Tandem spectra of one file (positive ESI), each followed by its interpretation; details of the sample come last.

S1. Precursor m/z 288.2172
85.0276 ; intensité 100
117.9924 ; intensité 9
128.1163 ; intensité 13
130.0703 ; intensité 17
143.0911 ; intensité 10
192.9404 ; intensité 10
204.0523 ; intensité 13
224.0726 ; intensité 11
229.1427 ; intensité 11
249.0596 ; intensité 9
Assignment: Neutral losses: C3H9N to 229.1427. Formula candidates: C15H30NO4+, score 0.09. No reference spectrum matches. It comes off at 3.6 min.

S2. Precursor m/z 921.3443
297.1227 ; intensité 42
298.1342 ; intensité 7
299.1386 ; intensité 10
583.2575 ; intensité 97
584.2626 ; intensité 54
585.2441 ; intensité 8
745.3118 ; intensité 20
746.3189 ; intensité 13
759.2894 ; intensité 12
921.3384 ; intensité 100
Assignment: Ion formula probably C42H58NaO21+. A better scan would help confirm this. (p = 0.73). It comes off at 3.9 min.
Assigned peaks: 299.1386 = C20H20NaO+; 585.2441 = C33H38NaO8+; 921.3384 = C42H58NaO21+ precursor

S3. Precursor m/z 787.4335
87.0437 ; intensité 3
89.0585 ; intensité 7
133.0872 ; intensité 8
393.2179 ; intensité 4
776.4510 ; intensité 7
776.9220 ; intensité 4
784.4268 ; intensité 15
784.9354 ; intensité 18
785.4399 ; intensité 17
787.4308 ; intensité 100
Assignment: Low-mass fragments fit 89.0585 C4H9O2+, 87.0437 C4H7O2+. Formula: undetermined. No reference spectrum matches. It comes off at 3.5 min.

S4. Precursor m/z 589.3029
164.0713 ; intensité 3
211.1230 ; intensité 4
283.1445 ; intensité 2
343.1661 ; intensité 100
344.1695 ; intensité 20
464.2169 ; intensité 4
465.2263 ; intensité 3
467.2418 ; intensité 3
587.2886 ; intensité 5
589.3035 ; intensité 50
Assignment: Tentatively C=CC1=C(C)C(CC2=NC(=Cc3[nH]c(CC4NC(=O)C(C)=C4CC)c(C)c3CCC(=O)O)C(CCC(=O)O)=C2C)NC1=O (C33H40N4O6, [M+H]+). Class: Tetrapyrroles and derivatives. (p = 0.59). It comes off at 3.6 min.
Chance of each structure for C33H40N4O6 [M+H]+: C=CC1=C(C)C(CC2=NC(=Cc3[nH]c(CC4NC(=O)C(C)=C4CC)c(C)c3CCC(=O)O)C(CCC(=O)O)=C2C)NC1=O: 0.59; something else: 0.41
Assigned peaks: 211.1230 = C14H15N2+; 343.1661 = C19H23N2O4+; 589.3035 = C33H41N4O6+ precursor

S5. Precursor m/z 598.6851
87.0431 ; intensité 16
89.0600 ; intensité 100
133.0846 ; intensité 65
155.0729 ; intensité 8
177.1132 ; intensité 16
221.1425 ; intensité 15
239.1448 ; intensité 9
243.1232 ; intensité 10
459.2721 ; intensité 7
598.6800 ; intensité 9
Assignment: Low-mass fragments fit 89.0600 C4H9O2+, 87.0431 C4H7O2+. Formula: undetermined. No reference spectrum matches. It comes off at 3.6 min.

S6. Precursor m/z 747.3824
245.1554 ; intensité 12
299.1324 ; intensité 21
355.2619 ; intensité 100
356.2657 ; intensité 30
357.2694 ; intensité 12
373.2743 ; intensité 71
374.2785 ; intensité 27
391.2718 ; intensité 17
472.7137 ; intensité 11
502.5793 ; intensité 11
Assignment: Likely formula C36H58O16 ([M+H]+, ion C36H59O16+). Class: Steroids and steroid derivatives. (p = 0.74). It comes off at 3.9 min.
Assigned peaks: 245.1554 = C16H21O2+; 299.1324 = C11H23O9+; 355.2619 = C24H35O2+; 373.2743 = C24H37O3+; 391.2718 = C20H39O7+

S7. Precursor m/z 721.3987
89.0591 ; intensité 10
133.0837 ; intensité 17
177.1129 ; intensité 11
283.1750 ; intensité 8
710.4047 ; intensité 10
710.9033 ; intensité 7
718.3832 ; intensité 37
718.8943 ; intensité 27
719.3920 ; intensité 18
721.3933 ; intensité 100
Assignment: Low-mass fragments fit 89.0591 C4H9O2+. Formula: undetermined. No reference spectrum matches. It comes off at 3.4 min.

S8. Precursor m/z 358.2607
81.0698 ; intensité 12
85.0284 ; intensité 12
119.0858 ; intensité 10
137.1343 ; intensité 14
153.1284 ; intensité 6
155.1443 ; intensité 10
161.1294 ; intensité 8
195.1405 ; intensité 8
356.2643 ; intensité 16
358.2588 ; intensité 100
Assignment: Ion formula probably C19H36NO5+. A better scan would help confirm this. It comes off at 4.0 min.

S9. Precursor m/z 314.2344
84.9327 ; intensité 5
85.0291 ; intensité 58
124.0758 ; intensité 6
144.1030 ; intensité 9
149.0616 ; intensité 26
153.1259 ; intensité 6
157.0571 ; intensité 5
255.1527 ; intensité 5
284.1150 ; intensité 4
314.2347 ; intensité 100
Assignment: Ion formula probably C17H32NO4+. Class: Fatty Acyls. (p = 0.85). It comes off at 4.0 min.
Assigned peaks: 85.0291 = C4H5O2+; 124.0758 = C7H10NO+; 144.1030 = C7H14NO2+; 314.2347 = C17H32NO4+ precursor

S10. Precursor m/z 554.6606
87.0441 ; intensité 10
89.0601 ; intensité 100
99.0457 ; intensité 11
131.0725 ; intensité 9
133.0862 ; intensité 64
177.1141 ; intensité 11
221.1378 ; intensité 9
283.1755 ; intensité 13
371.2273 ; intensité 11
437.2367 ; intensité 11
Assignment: Low-mass fragments fit 89.0601 C4H9O2+, 87.0441 C4H7O2+. Formula: undetermined. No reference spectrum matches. It comes off at 3.5 min.

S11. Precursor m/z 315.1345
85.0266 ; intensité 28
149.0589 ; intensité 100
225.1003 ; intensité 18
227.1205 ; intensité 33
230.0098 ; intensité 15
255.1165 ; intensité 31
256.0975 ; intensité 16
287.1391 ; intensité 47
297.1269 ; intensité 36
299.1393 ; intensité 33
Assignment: Likely formula C17H18N2O4 ([M+H]+, ion C17H19N2O4+). It comes off at 3.8 min.

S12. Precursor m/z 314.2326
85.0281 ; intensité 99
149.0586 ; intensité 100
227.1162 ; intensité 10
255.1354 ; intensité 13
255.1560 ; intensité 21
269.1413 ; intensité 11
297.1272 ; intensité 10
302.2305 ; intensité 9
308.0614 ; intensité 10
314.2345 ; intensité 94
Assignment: Ion formula probably C17H32NO4+. Class: Fatty Acyls. (p = 0.74). It comes off at 4.0 min.
Assigned peaks: 85.0281 = C4H5O2+; 149.0586 = C9H9O2+; 314.2345 = C17H32NO4+ precursor

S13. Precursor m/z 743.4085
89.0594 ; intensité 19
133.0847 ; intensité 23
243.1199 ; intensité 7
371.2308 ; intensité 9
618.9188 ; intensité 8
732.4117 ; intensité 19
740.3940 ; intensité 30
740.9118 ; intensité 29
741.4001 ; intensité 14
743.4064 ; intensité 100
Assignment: Low-mass fragments fit 89.0594 C4H9O2+. Formula: undetermined. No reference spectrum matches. It comes off at 3.4 min.

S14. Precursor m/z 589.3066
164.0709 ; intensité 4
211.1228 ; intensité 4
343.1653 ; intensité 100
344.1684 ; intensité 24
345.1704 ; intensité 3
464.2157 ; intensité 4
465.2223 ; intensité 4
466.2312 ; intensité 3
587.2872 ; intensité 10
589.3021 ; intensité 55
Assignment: Tentatively C=CC1=C(C)C(CC2=NC(=Cc3[nH]c(CC4NC(=O)C(C)=C4CC)c(C)c3CCC(=O)O)C(CCC(=O)O)=C2C)NC1=O (C33H40N4O6, [M+H]+). Class: Tetrapyrroles and derivatives. (p = 0.59). It comes off at 3.7 min.
Chance of each structure for C33H40N4O6 [M+H]+: C=CC1=C(C)C(CC2=NC(=Cc3[nH]c(CC4NC(=O)C(C)=C4CC)c(C)c3CCC(=O)O)C(CCC(=O)O)=C2C)NC1=O: 0.59; something else: 0.41
Assigned peaks: 343.1653 = C19H23N2O4+; 464.2157 = C26H30N3O5+; 589.3021 = C33H41N4O6+ precursor

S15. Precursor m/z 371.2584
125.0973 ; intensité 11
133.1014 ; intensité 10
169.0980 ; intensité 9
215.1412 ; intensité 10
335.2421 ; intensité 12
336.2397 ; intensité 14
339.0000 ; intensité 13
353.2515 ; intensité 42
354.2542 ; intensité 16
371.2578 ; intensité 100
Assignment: The ion is C24H35O3+. It comes off at 3.9 min.

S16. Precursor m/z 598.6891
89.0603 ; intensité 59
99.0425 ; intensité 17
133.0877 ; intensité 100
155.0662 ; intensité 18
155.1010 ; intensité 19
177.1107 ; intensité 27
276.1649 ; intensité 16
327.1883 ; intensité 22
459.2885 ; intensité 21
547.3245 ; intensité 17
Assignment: Low-mass fragments fit 89.0603 C4H9O2+. Formula: undetermined. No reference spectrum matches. It comes off at 3.6 min.

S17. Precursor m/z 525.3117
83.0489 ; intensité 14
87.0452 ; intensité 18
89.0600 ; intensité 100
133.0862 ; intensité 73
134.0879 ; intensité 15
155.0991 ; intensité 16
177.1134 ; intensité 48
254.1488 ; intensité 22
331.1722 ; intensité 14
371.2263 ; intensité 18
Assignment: Low-mass fragments fit 89.0600 C4H9O2+, 87.0452 C4H7O2+. Formula: undetermined. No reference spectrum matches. It comes off at 3.5 min.

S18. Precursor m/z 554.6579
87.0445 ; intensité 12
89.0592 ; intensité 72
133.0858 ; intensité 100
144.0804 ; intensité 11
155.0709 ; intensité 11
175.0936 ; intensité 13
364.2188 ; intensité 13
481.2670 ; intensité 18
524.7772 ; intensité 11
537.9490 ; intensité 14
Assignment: Low-mass fragments fit 89.0592 C4H9O2+, 87.0445 C4H7O2+. Formula: undetermined. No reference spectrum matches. It comes off at 3.5 min.

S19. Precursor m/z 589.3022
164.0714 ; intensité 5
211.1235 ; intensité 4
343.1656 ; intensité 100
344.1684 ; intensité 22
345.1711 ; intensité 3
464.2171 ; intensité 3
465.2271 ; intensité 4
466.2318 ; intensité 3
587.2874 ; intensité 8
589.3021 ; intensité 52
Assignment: Tentatively C=CC1=C(C)C(CC2=NC(=Cc3[nH]c(CC4NC(=O)C(C)=C4CC)c(C)c3CCC(=O)O)C(CCC(=O)O)=C2C)NC1=O (C33H40N4O6, [M+H]+). Class: Tetrapyrroles and derivatives. (p = 0.59). It comes off at 3.6 min.
Chance of each structure for C33H40N4O6 [M+H]+: C=CC1=C(C)C(CC2=NC(=Cc3[nH]c(CC4NC(=O)C(C)=C4CC)c(C)c3CCC(=O)O)C(CCC(=O)O)=C2C)NC1=O: 0.59; something else: 0.41
Assigned peaks: 164.0714 = C9H10NO2+; 211.1235 = C14H15N2+; 343.1656 = C19H23N2O4+; 465.2271 = C28H33O6+; 589.3021 = C33H41N4O6+ precursor

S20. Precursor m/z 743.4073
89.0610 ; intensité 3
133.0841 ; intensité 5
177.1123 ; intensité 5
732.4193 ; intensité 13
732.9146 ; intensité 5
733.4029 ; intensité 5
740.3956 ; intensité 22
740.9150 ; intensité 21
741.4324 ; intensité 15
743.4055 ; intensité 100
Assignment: Low-mass fragments fit 89.0610 C4H9O2+. Formula: undetermined. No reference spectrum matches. It comes off at 3.4 min.

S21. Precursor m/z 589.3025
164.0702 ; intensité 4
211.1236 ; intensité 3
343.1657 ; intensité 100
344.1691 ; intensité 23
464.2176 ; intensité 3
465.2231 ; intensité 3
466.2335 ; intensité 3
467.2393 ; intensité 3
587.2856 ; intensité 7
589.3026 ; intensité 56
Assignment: Tentatively C=CC1=C(C)C(CC2=NC(=Cc3[nH]c(CC4NC(=O)C(C)=C4CC)c(C)c3CCC(=O)O)C(CCC(=O)O)=C2C)NC1=O (C33H40N4O6, [M+H]+). Class: Tetrapyrroles and derivatives. (p = 0.59). It comes off at 3.6 min.
Chance of each structure for C33H40N4O6 [M+H]+: C=CC1=C(C)C(CC2=NC(=Cc3[nH]c(CC4NC(=O)C(C)=C4CC)c(C)c3CCC(=O)O)C(CCC(=O)O)=C2C)NC1=O: 0.59; something else: 0.41
Assigned peaks: 343.1657 = C19H23N2O4+; 589.3026 = C33H41N4O6+ precursor

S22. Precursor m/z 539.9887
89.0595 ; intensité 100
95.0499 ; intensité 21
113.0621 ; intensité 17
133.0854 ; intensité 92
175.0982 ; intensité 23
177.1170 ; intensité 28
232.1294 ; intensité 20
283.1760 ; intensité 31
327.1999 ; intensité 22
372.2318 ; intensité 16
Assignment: Low-mass fragments fit 95.0499 C6H7O+, 89.0595 C4H9O2+. Formula: undetermined. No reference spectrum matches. It comes off at 3.5 min.

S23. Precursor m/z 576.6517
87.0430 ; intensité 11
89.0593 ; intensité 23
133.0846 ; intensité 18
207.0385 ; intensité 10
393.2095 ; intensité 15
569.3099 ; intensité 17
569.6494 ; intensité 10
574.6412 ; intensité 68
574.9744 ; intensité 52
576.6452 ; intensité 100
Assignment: Low-mass fragments fit 89.0593 C4H9O2+, 87.0430 C4H7O2+. Formula: undetermined. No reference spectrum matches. It comes off at 3.5 min.

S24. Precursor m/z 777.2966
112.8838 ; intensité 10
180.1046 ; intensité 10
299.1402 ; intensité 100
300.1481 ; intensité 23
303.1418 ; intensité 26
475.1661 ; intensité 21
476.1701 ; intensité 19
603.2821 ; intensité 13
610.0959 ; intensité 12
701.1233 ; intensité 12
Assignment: Ion formula probably C39H45N4O13+. A better scan would help confirm this. (p = 0.68). It comes off at 3.9 min.
Assigned peaks: 299.1402 = C17H19N2O3+; 300.1481 = C20H18N3+

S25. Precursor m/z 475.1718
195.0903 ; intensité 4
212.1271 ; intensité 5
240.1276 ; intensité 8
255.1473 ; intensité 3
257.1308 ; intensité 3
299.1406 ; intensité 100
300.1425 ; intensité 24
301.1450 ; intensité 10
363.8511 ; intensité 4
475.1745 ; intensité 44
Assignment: Neutral losses: C6H8O6 to 299.1406. Formula candidates: C23H27N2O9+, score 0.11. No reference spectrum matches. It comes off at 3.7 min.

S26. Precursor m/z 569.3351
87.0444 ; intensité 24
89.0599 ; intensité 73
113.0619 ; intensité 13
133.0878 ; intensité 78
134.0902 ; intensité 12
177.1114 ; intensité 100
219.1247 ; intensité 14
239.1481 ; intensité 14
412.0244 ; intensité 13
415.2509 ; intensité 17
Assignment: Low-mass fragments fit 89.0599 C4H9O2+, 87.0444 C4H7O2+. Formula: undetermined. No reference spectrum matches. It comes off at 3.6 min.

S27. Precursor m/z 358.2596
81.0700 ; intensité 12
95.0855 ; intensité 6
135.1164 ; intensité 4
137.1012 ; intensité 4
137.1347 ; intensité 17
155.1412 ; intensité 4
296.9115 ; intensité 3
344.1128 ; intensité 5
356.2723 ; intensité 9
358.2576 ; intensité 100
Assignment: Ion formula probably C19H36NO5+. A better scan would help confirm this. It comes off at 4.0 min.

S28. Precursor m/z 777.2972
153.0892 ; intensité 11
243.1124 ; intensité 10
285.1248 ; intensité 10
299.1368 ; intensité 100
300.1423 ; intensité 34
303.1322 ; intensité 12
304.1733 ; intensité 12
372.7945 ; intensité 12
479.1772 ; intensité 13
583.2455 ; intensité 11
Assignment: Ion formula probably C39H45N4O13+. A better scan would help confirm this. (p = 0.64). It comes off at 3.9 min.
Assigned peaks: 243.1124 = C14H15N2O2+; 285.1248 = C16H17N2O3+

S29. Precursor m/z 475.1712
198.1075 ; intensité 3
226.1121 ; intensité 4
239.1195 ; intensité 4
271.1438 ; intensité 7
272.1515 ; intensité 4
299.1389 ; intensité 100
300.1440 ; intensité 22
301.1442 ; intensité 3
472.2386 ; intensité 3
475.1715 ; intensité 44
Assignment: Neutral losses: C6H8O6 to 299.1389. Formula: undetermined. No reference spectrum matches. It comes off at 3.4 min.

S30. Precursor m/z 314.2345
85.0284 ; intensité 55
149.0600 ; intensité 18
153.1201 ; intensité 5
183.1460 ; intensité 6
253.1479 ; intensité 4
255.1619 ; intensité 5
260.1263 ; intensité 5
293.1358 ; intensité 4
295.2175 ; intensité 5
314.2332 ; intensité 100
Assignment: The ion is C17H32NO4+. A better scan would help confirm this. (p = 0.93). It comes off at 4.0 min.
Assigned peaks: 85.0284 = C4H5O2+; 149.0600 = C9H9O2+; 314.2332 = C17H32NO4+ precursor

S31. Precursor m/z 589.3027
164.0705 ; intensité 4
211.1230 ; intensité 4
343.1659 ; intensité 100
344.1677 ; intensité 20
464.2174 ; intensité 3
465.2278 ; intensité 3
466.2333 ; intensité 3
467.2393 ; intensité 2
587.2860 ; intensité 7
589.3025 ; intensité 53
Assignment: Tentatively C=CC1=C(C)C(CC2=NC(=Cc3[nH]c(CC4NC(=O)C(C)=C4CC)c(C)c3CCC(=O)O)C(CCC(=O)O)=C2C)NC1=O (C33H40N4O6, [M+H]+). Class: Tetrapyrroles and derivatives. (p = 0.59). It comes off at 3.6 min.
Chance of each structure for C33H40N4O6 [M+H]+: C=CC1=C(C)C(CC2=NC(=Cc3[nH]c(CC4NC(=O)C(C)=C4CC)c(C)c3CCC(=O)O)C(CCC(=O)O)=C2C)NC1=O: 0.59; something else: 0.41
Assigned peaks: 343.1659 = C19H23N2O4+; 589.3025 = C33H41N4O6+ precursor

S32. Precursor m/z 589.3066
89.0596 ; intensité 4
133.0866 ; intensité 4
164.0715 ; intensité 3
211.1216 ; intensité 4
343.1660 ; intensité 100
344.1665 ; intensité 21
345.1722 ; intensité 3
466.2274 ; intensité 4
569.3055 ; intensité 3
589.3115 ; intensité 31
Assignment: Tentatively C=CC1=C(C)C(CC2=NC(=Cc3[nH]c(CC4NC(=O)C(C)=C4CC)c(C)c3CCC(=O)O)C(CCC(=O)O)=C2C)NC1=O (C33H40N4O6, [M+H]+). Class: Tetrapyrroles and derivatives. (p = 0.57). It comes off at 3.6 min.
Chance of each structure for C33H40N4O6 [M+H]+: C=CC1=C(C)C(CC2=NC(=Cc3[nH]c(CC4NC(=O)C(C)=C4CC)c(C)c3CCC(=O)O)C(CCC(=O)O)=C2C)NC1=O: 0.57; something else: 0.43
Assigned peaks: 211.1216 = C14H15N2+; 343.1660 = C19H23N2O4+

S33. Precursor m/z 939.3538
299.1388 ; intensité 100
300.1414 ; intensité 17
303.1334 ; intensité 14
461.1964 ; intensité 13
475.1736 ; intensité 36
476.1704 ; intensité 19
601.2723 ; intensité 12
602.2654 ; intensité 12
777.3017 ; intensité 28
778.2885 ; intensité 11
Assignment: Ion formula probably C45H55N4O18+. (p = 0.53). It comes off at 3.8 min.
Assigned peaks: 299.1388 = C17H19N2O3+; 303.1334 = C16H19N2O4+

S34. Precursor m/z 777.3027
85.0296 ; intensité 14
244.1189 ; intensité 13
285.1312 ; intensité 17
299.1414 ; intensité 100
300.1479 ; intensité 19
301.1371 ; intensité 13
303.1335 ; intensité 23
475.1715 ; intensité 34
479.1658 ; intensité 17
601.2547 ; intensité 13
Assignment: Ion formula probably C39H45N4O13+. A better scan would help confirm this. (p = 0.61). It comes off at 4.0 min.
Assigned peaks: 85.0296 = C4H5O2+; 244.1189 = C11H18NO5+; 300.1479 = C20H18N3+; 303.1335 = C16H19N2O4+; 475.1715 = C23H27N2O9+

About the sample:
Source: Homo sapiens
Instrument: impact
Study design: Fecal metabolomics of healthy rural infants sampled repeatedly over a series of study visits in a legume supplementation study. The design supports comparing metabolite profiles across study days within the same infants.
Time: day 12
Material: feces
Method: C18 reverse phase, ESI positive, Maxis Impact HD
Clinical group: healthy
Extract: ethanol-water (9:1)
Title: Malawi Legume Study
Keywords: Stool, metabolomics
